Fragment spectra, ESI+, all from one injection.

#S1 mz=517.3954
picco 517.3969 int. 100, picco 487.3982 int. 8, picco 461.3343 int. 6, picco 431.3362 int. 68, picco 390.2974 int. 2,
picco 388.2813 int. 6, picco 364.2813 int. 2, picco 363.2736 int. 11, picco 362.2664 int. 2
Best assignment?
Ranked ion formulas (unconfirmed): C26H53N4O6+ 0.27. Observed at 2107 s.

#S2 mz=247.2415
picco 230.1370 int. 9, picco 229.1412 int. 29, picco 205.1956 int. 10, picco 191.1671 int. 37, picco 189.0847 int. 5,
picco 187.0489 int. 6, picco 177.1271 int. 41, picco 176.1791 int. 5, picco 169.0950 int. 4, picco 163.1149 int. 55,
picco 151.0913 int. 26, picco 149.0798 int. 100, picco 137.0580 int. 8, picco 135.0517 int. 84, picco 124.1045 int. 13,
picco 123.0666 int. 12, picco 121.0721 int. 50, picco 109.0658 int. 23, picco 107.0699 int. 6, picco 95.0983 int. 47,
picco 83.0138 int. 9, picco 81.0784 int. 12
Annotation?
Ion formula C18H31+; adduct and structure open. This scan alone may not settle the call. Some main peaks are unassigned, so the spectrum may be mixed. Observed at 2117 s.

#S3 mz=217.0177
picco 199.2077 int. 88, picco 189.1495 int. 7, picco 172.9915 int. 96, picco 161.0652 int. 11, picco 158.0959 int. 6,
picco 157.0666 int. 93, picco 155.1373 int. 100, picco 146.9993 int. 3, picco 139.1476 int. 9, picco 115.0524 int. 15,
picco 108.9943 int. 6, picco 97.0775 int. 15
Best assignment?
Unassigned. Observed at 2124 s.

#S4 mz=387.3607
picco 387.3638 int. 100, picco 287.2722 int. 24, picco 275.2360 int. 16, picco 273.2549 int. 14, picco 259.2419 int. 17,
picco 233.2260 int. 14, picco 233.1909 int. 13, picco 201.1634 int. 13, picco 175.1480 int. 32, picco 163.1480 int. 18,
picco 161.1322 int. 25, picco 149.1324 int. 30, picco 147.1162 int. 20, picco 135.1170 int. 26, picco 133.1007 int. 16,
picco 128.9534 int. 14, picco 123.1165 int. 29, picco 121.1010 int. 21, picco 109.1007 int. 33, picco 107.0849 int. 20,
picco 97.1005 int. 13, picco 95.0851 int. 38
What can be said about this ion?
Likely formula C27H46O ([M+H]+, ion C27H47O+). (p = 0.85). Observed at 2126 s.
Chance of each structure for C27H46O [M+H]+: 11% CC(C)CCCC(C)C1CCC2C3CCC4CC(O)CCC4(C)C3=CCC12C | 89% something else
Assigned peaks: 387.3638: C27H47O+ (precursor) | 287.2722: C21H35+ (C6H12O lost) | 275.2360: C19H31O+ (C8H16 lost) | 259.2419: C19H31+ (C8H16O lost) | 233.2260: C17H29+ (C10H18O lost) | 201.1634: C15H21+ (C12H26O lost) | 175.1480: C13H19+ | 163.1480: C12H19+ | 161.1322: C12H17+ | 149.1324: C11H17+ | 147.1162: C11H15+ | 135.1170: C10H15+ | 133.1007: C10H13+ | 123.1165: C9H15+ | 121.1010: C9H13+ | 109.1007: C8H13+ | 107.0849: C8H11+ | 97.1005: C7H13+ | 95.0851: C7H11+

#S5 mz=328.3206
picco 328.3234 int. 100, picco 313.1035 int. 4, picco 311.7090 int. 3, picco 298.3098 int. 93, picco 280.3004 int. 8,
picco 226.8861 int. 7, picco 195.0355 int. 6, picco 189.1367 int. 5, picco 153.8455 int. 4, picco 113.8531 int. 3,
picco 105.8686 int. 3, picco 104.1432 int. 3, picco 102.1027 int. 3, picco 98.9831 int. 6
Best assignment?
Ion formula probably C20H42NO2+. (p = 0.75). Observed at 2127 s.
Assigned peaks: 328.3234: C20H42NO2+ (precursor) | 298.3098: C19H40NO+ (CH2O lost) | 280.3004: C19H38N+ (CH4O2 lost)

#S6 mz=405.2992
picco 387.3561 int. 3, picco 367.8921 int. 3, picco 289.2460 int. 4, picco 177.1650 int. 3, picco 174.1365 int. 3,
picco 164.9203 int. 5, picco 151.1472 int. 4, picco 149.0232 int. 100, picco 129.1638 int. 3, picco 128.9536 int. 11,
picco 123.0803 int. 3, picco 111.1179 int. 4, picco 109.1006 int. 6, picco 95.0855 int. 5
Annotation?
Ranked ion formulas (unconfirmed): C25H41O4+ 0.47. By mass alone: 109.1006 C8H13+, 95.0855 C7H11+. Observed at 2133 s.

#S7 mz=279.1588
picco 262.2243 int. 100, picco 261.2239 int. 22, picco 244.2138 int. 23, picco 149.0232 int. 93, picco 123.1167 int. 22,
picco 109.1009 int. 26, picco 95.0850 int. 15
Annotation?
Likely formula C16H22O4 ([M+H]+, ion C16H23O4+). (p = 0.98). Observed at 2149 s.
Chance of each structure for C16H22O4 [M+H]+: 30% Dibutyl phthalate, CCCCOC(=O)c1ccccc1C(=O)OCCCC | 11% Diisobutyl phthalate, CC(C)COC(=O)c1ccccc1C(=O)OCC(C)C | 5% MEHP, CCCCC(CC)COC(=O)c1ccccc1C(=O)O | 54% something else
Assigned peaks: 149.0232: C8H5O3+ (C8H18O lost) | 123.1167: C9H15+ (C7H8O4 lost) | 109.1009: C8H13+ (C8H10O4 lost) | 95.0850: C7H11+ (C9H12O4 lost)

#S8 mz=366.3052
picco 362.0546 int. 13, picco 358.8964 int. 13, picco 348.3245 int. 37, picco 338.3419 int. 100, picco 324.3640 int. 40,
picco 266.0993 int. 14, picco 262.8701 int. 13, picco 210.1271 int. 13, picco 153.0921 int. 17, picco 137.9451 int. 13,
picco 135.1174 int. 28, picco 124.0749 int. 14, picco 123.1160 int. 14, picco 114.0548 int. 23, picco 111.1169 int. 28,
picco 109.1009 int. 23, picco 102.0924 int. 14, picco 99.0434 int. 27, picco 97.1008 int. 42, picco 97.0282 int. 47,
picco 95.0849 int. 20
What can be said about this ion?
By mass alone: 135.1174 C10H15+, 123.1160 C9H15+, 114.0548 C5H8NO2+, 111.1169 C8H15+, 109.1009 C8H13+, 97.1008 C7H13+, 97.0282 C5H5O2+, 95.0849 C7H11+. Observed at 2161 s.

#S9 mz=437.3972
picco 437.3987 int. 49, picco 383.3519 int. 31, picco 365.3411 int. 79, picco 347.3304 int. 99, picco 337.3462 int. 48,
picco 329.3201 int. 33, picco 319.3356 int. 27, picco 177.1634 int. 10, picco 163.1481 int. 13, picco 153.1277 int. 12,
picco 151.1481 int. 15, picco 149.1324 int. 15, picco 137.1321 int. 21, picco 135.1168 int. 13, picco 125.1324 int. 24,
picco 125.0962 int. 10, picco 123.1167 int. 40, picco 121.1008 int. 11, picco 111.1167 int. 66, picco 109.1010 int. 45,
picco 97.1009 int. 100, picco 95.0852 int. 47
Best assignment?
Ion formula probably C28H53O3+. (p = 0.72). Observed at 2164 s.
Assigned peaks: 437.3987: C28H53O3+ (precursor) | 383.3519: C24H47O3+ (C4H6 lost) | 365.3411: C24H45O2+ (C4H8O lost) | 347.3304: C24H43O+ (C4H10O2 lost) | 337.3462: C23H45O+ (C5H8O2 lost) | 319.3356: C23H43+ (C5H10O3 lost) | 177.1634: C13H21+ | 163.1481: C12H19+ | 153.1277: C10H17O+ | 151.1481: C11H19+ | 149.1324: C11H17+ | 137.1321: C10H17+ | 135.1168: C10H15+ | 125.1324: C9H17+ | 125.0962: C8H13O+ | 123.1167: C9H15+ | 121.1008: C9H13+ | 111.1167: C8H15+ | 109.1010: C8H13+ | 97.1009: C7H13+ | 95.0852: C7H11+

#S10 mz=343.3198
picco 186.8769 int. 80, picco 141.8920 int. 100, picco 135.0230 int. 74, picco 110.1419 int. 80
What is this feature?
Ion formula probably C21H43O3+. Observed at 2177 s.

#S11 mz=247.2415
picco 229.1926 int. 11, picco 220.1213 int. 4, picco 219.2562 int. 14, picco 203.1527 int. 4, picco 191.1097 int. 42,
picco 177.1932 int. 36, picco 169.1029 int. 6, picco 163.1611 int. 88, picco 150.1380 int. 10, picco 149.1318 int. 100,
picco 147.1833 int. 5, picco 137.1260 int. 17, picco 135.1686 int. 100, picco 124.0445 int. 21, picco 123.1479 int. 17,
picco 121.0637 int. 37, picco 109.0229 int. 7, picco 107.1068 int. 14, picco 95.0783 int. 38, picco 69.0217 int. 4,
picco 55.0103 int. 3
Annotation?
Ion formula C18H31+; adduct and structure open. This scan alone may not settle the call. Some main peaks are unassigned, so the spectrum may be mixed. Observed at 2181 s.

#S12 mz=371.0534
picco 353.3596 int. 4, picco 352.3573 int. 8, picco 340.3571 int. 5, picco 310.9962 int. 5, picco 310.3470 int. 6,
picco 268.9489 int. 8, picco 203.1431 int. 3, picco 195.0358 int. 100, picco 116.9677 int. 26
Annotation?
Likely metal adduct ion. (p = 0.78). Observed at 2204 s.

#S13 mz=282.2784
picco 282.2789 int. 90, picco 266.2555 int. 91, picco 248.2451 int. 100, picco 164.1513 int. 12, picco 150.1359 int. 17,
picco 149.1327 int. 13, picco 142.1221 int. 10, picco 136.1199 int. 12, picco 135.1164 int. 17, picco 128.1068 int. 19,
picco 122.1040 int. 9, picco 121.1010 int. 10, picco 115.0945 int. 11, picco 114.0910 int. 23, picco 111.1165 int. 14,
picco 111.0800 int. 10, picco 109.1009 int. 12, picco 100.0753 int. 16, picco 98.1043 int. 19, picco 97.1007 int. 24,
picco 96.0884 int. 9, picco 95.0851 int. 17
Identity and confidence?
Ion formula C18H36NO+; adduct and structure open. Observed at 2251 s.

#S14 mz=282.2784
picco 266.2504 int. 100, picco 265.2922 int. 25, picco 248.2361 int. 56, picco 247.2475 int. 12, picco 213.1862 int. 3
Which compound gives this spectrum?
Ion formula probably C18H36NO+. Observed at 2252 s.

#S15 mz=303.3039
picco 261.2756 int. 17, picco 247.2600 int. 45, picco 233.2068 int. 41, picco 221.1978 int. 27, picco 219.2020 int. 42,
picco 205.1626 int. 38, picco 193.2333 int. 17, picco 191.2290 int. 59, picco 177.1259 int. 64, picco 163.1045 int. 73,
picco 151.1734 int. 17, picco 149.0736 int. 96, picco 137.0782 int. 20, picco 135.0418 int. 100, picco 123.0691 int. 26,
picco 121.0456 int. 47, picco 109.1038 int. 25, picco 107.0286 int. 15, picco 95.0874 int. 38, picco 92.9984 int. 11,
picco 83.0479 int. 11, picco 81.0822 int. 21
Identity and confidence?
Ion formula C22H39+; adduct and structure open. This scan alone may not settle the call. Some main peaks are unassigned, so the spectrum may be mixed. Observed at 2253 s.

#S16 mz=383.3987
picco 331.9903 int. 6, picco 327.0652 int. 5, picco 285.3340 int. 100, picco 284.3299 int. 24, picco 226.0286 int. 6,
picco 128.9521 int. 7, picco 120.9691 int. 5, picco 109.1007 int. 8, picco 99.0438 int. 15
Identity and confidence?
Ion formula probably C24H51N2O+. This scan alone may not settle the call. Observed at 2264 s.

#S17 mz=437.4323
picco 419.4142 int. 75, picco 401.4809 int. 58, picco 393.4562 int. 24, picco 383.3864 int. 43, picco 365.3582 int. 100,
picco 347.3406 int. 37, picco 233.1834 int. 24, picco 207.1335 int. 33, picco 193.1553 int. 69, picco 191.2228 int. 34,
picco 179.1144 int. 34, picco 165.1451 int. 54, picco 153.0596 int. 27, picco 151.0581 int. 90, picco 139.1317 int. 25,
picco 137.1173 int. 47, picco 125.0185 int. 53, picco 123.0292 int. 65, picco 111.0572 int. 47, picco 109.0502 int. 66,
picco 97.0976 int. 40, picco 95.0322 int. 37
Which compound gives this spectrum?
Ion formula C29H57O2+; adduct and structure open. This scan alone may not settle the call. Some main peaks are unassigned, so the spectrum may be mixed. Observed at 2278 s.

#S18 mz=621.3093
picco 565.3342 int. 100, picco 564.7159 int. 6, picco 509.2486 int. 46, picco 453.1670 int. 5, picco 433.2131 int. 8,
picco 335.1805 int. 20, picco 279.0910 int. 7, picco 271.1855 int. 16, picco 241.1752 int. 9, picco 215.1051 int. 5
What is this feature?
Ion formula C33H51O7P2+; adduct and structure open. This scan alone may not settle the call. Observed at 2285 s.

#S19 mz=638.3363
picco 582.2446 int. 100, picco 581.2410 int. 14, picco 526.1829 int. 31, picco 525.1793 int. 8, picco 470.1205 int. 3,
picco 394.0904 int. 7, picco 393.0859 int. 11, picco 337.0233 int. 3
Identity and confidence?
Ion formula probably C33H54NO7P2+. This ion alone may not settle the call. Some main peaks are unassigned, so the spectrum may be mixed. Observed at 2287 s.

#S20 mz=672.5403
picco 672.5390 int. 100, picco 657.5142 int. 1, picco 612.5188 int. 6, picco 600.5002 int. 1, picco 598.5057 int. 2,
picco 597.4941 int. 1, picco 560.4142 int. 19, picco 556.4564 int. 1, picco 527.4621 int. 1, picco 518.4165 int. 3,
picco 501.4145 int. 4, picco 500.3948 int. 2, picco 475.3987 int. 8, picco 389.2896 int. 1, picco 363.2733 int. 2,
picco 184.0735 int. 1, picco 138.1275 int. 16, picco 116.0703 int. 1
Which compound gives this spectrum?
Ranked ion formulas (unconfirmed): C38H74NO8+ 0.65. If right, neutral C38H73NO8, [M+H]+. Under C38H74NO8+: main product ions: 612.5188 C36H70NO6+, 598.5057 C35H68NO6+, 560.4142 C30H58NO8+, 556.4564 C32H62NO6+, 501.4145 C29H57O6+, 500.3948 C28H54NO6+, 475.3987 C27H55O6+, 389.2896 C21H41O6+, 363.2733 C19H39O6+, 138.1275 C9H16N+, 116.0703 C5H10NO2+. Precursor loses C2H4O2 to 612.5188. Observed at 2288 s.

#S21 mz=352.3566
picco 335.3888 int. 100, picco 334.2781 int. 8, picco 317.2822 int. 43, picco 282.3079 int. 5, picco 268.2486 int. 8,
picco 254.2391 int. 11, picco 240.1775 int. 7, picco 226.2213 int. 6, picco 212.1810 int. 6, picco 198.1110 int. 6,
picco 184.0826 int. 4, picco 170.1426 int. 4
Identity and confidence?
Ion formula C23H46NO+; adduct and structure open. This scan alone may not settle the call. Some main peaks are unassigned, so the spectrum may be mixed. Observed at 2298 s.

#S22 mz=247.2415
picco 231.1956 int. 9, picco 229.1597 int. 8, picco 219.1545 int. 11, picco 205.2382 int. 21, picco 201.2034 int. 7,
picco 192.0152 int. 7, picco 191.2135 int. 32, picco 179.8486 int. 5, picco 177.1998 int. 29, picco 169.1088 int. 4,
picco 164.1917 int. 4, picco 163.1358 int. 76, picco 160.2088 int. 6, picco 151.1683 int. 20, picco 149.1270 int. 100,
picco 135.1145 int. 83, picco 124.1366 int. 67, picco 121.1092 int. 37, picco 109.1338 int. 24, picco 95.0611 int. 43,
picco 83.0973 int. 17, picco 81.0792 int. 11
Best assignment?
Ion formula C18H31+; adduct and structure open. This scan alone may not settle the call. Some main peaks are unassigned, so the spectrum may be mixed. Observed at 2301 s.

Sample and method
Source: Homo sapiens
Mass spectrometer: LTQ Orbitrap Velos
Method: lipidomics, positive mode
Time: 18 hours
Treatment: mock infection
Material: Calu-3 2B4 cells
Title: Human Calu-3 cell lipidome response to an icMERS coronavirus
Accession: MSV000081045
